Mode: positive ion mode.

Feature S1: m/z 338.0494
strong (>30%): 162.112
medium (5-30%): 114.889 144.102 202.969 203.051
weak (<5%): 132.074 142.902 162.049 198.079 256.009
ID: Formula candidates: C15H16NO4S2+ 0.21. It comes off at 22 s.

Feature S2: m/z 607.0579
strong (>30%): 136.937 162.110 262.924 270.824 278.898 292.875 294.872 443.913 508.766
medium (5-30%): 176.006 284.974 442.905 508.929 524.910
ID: Likely inorganic or metal-containing ion. A better scan would help confirm this. (p = 0.76). It comes off at 23 s.

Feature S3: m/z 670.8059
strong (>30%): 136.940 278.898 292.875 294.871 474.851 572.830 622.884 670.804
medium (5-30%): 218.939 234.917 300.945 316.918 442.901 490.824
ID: Likely inorganic or metal-containing ion. (p = 0.80). It comes off at 24 s.

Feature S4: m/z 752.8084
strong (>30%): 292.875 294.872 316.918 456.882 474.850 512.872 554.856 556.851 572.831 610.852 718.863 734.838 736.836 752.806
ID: No confident match or formula. It comes off at 25 s.

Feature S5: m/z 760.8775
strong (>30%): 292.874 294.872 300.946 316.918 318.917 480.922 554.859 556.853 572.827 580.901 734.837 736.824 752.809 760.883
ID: No confident match or formula. It comes off at 25 s.

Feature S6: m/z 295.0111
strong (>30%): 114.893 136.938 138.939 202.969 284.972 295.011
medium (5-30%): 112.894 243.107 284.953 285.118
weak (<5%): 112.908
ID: Likely inorganic or metal-containing ion. (p = 0.80). It comes off at 27 s.

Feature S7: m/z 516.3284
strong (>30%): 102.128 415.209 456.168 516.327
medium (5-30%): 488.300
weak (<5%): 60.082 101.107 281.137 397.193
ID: Losses from the precursor: C2H4 to 488.300. Small ions: 102.128 C6H16N+. It comes off at 38 s.

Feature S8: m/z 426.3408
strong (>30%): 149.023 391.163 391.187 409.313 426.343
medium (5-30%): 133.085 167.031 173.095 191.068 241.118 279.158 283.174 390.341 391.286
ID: Losses from the precursor: NH3 to 409.313. It comes off at 56 s.

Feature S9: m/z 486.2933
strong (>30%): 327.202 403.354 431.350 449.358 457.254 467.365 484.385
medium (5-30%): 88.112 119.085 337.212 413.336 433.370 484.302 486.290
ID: Small ions: 119.085 C9H11+, 88.112 C5H14N+. It comes off at 64 s.

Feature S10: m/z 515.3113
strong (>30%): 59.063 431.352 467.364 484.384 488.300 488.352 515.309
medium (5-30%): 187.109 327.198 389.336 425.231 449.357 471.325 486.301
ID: Losses from the precursor: HCN to 488.300. It comes off at 64 s.

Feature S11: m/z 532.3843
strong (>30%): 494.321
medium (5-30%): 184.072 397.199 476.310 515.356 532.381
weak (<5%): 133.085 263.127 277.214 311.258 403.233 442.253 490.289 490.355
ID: Best ion formula, uncertain: C28H54NO8+. Some main peaks are unassigned, so the spectrum may be mixed. It comes off at 69 s.

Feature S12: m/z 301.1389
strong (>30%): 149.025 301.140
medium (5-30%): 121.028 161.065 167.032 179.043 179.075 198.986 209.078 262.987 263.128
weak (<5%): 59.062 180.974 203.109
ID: Best ion formula, uncertain: C16H22NaO4+. A better scan would help confirm this. It comes off at 71 s.

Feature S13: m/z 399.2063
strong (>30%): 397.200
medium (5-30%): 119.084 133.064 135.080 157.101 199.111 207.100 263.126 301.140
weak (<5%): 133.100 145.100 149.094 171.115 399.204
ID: Small ions: 157.101 C12H13+, 119.084 C9H11+. It comes off at 71 s.

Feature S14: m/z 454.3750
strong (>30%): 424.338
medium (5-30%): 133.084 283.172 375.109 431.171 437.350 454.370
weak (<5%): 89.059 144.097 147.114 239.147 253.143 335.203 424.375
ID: Unknown. It comes off at 81 s.

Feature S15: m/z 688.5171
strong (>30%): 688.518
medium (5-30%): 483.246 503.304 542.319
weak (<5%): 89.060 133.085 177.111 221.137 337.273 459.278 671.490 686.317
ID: Likely formula C34H70O12 ([M+NH4]+, ion C34H74NO12+). It comes off at 87 s.

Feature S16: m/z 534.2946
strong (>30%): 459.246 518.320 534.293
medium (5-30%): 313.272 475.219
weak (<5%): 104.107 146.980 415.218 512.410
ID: Best ion formula, uncertain: C24H50KNO7P+. A better scan would help confirm this. Some main peaks are unassigned, so the spectrum may be mixed. It comes off at 99 s.

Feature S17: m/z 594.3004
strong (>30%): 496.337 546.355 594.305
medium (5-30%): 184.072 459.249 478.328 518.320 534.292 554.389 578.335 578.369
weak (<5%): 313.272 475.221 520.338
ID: Best ion formula, uncertain: C29H49NNaO8S+. (p = 0.50). It comes off at 99 s.
Peaks: m/z 594.305 C29H49NNaO8S+ (precursor) | m/z 496.337 C29H47NNaO4+ loss of H2O4S | m/z 184.072 C10H11NNaO+

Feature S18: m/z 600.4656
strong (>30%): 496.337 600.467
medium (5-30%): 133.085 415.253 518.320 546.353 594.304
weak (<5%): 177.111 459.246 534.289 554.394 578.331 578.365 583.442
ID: The ion is C30H66NO10+. It comes off at 99 s.

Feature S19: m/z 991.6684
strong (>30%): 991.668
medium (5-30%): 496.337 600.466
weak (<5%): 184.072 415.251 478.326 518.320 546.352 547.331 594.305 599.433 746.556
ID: A weak lead: LPC 16:0, C24H50NO7P, [2M+H]+. Another ion of the same compound would help confirm this. (p = 0.69). It comes off at 100 s.
Peaks: m/z 991.668 C48H101N2O14P2+ (precursor) | m/z 478.326 C24H49NO6P+ | m/z 184.072 C5H15NO4P+

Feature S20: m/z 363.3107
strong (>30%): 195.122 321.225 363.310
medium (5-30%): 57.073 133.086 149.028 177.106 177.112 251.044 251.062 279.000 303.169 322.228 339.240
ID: The ion is C20H43O5+. A better scan would help confirm this. It comes off at 112 s.

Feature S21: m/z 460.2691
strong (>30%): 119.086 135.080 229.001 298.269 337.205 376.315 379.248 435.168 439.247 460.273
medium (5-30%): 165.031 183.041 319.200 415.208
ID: Small ions: 135.080 C9H11O+. It comes off at 117 s.

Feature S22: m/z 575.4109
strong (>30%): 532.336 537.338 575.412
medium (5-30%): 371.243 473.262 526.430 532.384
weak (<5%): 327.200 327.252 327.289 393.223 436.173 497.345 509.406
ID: The ion is C29H60NaO9+. Another ion of the same compound would help confirm this. Some main peaks are unassigned, so the spectrum may be mixed. It comes off at 118 s.

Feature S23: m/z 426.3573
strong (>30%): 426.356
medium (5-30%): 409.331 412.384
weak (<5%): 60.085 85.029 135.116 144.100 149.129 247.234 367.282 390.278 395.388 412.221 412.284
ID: Best ion formula, uncertain: C25H48NO4+. It comes off at 120 s.

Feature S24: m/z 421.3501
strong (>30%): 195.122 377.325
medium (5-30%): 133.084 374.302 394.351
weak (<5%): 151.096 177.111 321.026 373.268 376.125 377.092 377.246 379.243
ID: Likely formula C23H48O6 ([M+H]+, ion C23H49O6+). Likely class: Organooxygen compounds. (p = 0.88). It comes off at 132 s.
Peaks: m/z 377.325 C21H45O5+ loss of C2H4O | m/z 195.122 C8H19O5+
Ranked candidates for C23H48O6 [M+H]+: 2-[2-[2-[2-(2-tridecoxyethoxy)ethoxy]ethoxy]ethoxy]ethanol, CCCCCCCCCCCCCOCCOCCOCCOCCOCCO: 0.50 | CC(C)CCCCCCCCCCOCCOCCOCCOCCOCCO: 0.06 | something else: 0.44

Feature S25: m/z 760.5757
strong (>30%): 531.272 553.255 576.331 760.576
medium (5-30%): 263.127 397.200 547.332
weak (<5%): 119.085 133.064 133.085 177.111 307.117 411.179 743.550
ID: Best ion formula, uncertain: C38H82NO13+. This spectrum alone may not be enough to confirm it. Some main peaks are unassigned, so the spectrum may be mixed. It comes off at 133 s.

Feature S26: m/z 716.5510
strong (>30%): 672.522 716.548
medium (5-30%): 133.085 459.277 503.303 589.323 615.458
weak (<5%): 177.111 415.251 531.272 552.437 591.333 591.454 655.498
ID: Best ion formula, uncertain: C36H78NO12+. It comes off at 136 s.

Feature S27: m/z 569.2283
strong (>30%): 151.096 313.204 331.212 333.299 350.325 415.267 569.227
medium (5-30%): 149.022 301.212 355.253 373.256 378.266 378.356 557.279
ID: Best ion formula, uncertain: C33H38KO6+. Another ion of the same compound would help confirm this. It comes off at 138 s.

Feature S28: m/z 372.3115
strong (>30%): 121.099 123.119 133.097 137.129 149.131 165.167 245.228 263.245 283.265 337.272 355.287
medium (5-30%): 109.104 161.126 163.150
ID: Best ion formula, uncertain: C21H42NO4+. A better scan would help confirm this. It comes off at 142 s.

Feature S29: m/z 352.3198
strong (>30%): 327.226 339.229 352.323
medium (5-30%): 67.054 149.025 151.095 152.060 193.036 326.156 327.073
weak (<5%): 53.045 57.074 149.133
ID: Best ion formula, uncertain: C22H42NO2+. A better scan would help confirm this. Some main peaks are unassigned, so the spectrum may be mixed. It comes off at 147 s.

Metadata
Sample origin: Homo sapiens
Study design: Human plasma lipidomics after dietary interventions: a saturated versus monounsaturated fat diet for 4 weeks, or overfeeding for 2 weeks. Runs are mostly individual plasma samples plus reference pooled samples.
Run details: material: plasma
Data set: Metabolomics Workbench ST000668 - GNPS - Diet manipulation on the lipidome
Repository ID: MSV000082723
